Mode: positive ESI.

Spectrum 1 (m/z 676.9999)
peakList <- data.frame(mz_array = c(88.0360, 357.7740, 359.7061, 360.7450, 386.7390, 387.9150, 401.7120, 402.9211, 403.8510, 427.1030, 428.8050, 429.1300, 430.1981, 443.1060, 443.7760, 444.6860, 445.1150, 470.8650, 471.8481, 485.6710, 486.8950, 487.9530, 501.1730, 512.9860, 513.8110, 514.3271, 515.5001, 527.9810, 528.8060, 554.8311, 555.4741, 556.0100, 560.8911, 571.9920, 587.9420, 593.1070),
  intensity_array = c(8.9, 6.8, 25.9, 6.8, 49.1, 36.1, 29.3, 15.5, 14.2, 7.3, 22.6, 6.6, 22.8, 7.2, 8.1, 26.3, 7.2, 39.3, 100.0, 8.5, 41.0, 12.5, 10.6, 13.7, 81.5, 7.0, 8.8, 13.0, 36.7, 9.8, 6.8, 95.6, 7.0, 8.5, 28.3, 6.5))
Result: Reads as inorganic or metal-containing ion. Observed at 2949 s.

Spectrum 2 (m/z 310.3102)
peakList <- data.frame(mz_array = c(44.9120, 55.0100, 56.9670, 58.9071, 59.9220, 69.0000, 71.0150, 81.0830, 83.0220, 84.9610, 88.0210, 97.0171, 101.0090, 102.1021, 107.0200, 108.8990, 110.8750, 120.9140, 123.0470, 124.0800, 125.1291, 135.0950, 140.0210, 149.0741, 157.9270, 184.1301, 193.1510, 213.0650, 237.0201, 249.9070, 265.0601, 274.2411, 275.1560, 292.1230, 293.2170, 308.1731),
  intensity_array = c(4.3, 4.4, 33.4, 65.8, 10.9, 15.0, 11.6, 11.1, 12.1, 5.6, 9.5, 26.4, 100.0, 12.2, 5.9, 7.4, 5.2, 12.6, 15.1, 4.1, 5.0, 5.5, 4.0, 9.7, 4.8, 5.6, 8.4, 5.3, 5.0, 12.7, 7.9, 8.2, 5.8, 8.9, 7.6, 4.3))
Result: Ion formula probably C20H40NO+. Some main peaks are unassigned, so the spectrum may be mixed. Observed at 2948 s.

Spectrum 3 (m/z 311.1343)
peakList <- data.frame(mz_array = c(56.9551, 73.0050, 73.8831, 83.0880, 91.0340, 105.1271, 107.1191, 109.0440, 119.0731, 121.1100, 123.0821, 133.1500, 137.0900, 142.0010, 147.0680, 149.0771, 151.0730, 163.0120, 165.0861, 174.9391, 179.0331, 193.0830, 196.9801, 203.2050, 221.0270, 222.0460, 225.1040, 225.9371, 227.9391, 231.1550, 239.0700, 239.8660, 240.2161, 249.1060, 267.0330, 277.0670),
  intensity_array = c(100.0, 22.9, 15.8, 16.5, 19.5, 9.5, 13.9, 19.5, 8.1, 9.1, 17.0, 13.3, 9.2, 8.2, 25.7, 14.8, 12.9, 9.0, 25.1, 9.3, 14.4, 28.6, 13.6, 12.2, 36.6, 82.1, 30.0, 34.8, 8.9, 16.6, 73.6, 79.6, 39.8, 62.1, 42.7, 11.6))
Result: Reads as siloxane background ion. This scan alone may not settle the call. Observed at 2949 s.

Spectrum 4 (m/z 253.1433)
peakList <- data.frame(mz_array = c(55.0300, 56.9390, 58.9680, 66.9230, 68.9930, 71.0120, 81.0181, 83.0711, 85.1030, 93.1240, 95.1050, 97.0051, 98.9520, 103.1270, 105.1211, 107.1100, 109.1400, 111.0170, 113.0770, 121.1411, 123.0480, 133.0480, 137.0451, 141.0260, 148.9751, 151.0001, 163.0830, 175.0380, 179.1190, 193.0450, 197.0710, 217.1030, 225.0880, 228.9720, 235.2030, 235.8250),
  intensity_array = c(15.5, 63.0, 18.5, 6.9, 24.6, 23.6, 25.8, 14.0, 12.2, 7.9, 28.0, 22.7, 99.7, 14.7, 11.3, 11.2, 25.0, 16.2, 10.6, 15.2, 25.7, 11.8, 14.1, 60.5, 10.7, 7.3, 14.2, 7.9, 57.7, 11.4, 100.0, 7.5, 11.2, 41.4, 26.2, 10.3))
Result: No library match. No formula scored well. Observed at 2946 s.

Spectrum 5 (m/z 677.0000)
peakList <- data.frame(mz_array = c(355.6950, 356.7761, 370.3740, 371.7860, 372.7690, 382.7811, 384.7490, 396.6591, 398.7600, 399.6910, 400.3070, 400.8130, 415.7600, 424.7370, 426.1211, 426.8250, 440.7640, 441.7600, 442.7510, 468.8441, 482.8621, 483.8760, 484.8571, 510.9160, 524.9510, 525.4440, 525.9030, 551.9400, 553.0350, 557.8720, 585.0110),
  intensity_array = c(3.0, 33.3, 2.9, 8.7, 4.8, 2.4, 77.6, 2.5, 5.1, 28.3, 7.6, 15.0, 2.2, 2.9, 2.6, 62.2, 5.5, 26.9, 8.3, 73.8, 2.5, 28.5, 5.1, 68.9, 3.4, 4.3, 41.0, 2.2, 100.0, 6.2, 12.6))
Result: Reads as inorganic or metal-containing ion. Observed at 2946 s.

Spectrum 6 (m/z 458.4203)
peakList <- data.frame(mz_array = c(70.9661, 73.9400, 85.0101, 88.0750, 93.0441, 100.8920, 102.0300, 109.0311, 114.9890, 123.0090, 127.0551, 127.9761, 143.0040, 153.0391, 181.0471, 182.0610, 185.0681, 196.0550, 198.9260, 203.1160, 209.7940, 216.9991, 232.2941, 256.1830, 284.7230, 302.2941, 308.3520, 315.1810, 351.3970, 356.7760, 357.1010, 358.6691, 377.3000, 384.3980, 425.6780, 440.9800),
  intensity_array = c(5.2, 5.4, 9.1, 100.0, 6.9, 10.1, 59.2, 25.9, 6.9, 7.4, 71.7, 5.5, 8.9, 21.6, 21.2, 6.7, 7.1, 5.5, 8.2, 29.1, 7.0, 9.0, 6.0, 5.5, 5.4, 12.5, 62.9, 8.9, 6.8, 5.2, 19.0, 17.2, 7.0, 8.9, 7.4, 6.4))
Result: Ion formula probably C27H56NO4+. Observed at 2949 s.

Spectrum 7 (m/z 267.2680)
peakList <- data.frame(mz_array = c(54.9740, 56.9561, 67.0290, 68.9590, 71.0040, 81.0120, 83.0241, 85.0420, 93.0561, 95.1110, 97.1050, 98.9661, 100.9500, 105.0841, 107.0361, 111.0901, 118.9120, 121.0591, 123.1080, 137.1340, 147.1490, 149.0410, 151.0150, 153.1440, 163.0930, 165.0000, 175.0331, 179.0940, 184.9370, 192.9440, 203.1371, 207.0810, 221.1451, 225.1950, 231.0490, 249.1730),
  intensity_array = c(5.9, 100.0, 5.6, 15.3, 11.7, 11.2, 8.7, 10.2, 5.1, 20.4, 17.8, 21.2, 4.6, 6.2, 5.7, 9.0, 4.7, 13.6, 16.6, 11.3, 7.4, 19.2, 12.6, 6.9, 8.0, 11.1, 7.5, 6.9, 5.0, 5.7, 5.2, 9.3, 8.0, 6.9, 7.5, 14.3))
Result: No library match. No formula scored well. Observed at 2946 s.

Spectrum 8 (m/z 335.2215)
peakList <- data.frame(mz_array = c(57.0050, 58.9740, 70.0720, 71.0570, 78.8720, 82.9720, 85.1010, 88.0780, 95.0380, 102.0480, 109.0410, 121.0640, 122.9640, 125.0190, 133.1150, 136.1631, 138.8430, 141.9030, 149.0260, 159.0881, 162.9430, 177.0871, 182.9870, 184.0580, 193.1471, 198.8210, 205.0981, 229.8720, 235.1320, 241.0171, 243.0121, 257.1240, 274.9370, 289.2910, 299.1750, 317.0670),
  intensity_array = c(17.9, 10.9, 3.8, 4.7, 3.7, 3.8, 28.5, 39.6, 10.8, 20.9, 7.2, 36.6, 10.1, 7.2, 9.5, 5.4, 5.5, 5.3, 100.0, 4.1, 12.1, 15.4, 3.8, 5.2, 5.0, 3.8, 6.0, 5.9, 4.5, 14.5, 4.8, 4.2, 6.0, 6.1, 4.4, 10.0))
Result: Ion formula probably C20H31O4+. Observed at 2947 s.

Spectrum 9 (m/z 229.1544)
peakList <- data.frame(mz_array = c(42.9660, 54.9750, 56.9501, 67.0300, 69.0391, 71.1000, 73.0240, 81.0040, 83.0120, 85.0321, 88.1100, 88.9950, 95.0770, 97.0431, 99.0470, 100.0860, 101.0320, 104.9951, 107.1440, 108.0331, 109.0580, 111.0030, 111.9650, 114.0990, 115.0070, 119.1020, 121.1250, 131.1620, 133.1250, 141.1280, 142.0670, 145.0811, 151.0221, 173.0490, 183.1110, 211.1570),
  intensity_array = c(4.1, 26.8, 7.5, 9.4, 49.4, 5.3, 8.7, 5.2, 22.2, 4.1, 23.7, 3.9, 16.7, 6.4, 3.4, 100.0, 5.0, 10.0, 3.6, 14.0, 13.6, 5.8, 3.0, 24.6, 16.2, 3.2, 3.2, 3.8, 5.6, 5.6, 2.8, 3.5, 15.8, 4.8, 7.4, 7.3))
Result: Ion formula probably C11H21N2O3+. This scan alone may not settle the call. Some main peaks are unassigned, so the spectrum may be mixed. Observed at 2947 s.

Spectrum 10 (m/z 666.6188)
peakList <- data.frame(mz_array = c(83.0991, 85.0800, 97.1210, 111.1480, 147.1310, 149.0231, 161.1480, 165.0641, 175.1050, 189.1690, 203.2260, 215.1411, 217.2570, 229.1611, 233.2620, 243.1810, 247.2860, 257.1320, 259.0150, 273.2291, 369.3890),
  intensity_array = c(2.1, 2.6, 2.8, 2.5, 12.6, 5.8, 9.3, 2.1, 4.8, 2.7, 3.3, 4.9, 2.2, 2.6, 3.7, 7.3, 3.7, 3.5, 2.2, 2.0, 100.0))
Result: Composition C45H80NO2+; not identified further. This scan alone may not settle the call. Some main peaks are unassigned, so the spectrum may be mixed. Observed at 2950 s.

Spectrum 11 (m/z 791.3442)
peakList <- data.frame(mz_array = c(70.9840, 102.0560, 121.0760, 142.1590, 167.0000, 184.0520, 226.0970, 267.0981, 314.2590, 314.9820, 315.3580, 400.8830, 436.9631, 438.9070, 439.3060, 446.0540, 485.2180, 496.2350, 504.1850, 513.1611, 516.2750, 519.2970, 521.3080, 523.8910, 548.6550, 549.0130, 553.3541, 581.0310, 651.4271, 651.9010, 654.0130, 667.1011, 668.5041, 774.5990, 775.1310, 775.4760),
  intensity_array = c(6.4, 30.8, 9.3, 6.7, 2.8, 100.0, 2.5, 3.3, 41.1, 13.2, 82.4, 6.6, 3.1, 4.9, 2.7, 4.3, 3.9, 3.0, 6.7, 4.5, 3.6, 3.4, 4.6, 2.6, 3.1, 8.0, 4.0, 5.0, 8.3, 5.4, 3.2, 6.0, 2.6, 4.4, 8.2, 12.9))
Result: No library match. No formula scored well. Observed at 2947 s.

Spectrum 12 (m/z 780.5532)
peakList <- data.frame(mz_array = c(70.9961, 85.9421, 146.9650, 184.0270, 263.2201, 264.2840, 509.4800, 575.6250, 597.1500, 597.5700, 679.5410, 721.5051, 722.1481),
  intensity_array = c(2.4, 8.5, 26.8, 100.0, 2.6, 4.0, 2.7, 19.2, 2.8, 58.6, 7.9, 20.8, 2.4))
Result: Ion formula probably C44H79NO8P+. Observed at 2949 s.

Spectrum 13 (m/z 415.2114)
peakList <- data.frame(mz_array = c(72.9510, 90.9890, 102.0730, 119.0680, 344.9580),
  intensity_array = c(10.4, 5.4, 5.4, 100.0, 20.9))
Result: Ion formula probably C24H31O6+. This scan alone may not settle the call. Some main peaks are unassigned, so the spectrum may be mixed. Observed at 2947 s.

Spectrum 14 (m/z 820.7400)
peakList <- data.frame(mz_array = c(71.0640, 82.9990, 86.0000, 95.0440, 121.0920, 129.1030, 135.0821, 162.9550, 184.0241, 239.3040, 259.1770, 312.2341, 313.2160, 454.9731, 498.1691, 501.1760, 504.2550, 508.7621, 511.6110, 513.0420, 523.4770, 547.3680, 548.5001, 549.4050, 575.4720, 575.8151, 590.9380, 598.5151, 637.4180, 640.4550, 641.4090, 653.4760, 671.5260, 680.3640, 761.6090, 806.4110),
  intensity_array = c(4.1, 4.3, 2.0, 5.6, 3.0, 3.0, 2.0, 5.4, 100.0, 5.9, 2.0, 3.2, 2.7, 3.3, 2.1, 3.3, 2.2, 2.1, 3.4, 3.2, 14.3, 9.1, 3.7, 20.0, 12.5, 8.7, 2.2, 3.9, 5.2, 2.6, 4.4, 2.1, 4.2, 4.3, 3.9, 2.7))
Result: Ion formula probably C51H98NO6+. Observed at 2946 s.
Peaks: m/z 184.0241 C7H6NO5+

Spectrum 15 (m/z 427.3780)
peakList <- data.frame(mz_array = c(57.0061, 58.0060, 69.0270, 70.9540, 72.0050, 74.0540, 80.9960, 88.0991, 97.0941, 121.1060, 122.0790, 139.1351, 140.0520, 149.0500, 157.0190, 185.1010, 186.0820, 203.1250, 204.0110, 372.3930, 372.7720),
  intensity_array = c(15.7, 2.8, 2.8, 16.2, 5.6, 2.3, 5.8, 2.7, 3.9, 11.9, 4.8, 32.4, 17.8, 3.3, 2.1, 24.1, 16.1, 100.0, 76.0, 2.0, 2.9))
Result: Composition C26H51O4+; not identified further. This scan alone may not settle the call. Some main peaks are unassigned, so the spectrum may be mixed. Observed at 2949 s.

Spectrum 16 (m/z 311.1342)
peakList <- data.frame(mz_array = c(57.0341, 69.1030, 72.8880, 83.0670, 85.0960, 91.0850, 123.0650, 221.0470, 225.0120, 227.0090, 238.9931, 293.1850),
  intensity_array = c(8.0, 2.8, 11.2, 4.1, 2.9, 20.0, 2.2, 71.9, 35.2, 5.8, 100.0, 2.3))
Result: Reads as siloxane background ion. This scan alone may not settle the call. Observed at 2948 s.

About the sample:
Organism or sample type: Homo sapiens
MS platform: Orbitrap Eclipse
Preparation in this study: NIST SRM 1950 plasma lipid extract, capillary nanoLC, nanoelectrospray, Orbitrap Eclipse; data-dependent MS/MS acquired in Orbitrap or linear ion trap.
Method: MS/MS in quadrupole linear ion trap
Material: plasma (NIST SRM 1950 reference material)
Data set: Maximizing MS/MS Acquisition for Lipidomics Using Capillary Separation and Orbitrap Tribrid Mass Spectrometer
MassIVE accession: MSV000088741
